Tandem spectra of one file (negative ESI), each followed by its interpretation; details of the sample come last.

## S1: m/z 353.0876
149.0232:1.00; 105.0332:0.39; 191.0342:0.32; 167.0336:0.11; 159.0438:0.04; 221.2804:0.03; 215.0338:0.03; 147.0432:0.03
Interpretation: Mass differences fit C6H10O5 to 191.0342. C16H17O9-; most likely C16H18O9 as [M-H]-. No structure assigned.

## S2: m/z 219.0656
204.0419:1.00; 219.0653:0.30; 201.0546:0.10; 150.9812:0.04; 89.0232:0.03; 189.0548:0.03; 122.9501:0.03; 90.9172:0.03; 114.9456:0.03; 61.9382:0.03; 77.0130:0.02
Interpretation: Mass differences fit H2O to 201.0546. C12H11O4-; most likely C12H12O4 as [M-H]-. No structure assigned. A better scan would help confirm this. Estimated probability 0.80.

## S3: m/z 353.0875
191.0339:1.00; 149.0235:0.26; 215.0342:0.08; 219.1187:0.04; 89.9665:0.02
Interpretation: Mass differences fit C6H10O5 to 191.0339. Fragments: 215.0342 C12H7O4-, 149.0235 C8H5O3-. C16H17O9-; most likely C16H18O9 as [M-H]-. No structure assigned.

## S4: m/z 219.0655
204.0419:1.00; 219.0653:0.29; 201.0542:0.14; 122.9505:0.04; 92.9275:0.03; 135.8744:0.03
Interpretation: Mass differences fit H2O to 201.0542. C12H11O4-; most likely C12H12O4 as [M-H]-. No structure assigned. A better scan would help confirm this. Estimated probability 0.80.

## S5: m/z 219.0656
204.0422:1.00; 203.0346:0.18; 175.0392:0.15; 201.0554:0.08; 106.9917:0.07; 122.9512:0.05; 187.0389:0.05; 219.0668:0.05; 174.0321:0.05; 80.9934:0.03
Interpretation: Assigned ions: 203.0346 C11H7O4-, 201.0554 C12H9O3-, 175.0392 C10H7O3-. C12H11O4-; most likely C12H12O4 as [M-H]-. No structure assigned. Estimated probability 0.85.

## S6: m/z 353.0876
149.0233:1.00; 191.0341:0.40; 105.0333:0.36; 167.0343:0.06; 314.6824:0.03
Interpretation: Mass differences fit C6H10O5 to 191.0341. Peaks explained: 191.0341 C10H7O4-, 167.0343 C8H7O4-. C16H17O9-; most likely C16H18O9 as [M-H]-. No structure assigned.

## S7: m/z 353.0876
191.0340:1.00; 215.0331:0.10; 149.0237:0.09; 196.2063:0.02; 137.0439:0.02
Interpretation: C16H17O9-; most likely C16H18O9 as [M-H]-. No structure assigned.

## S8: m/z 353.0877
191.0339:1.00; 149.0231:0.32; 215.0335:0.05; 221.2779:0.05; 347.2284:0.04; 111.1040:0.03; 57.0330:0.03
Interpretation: C16H17O9-; most likely C16H18O9 as [M-H]-. No structure assigned.
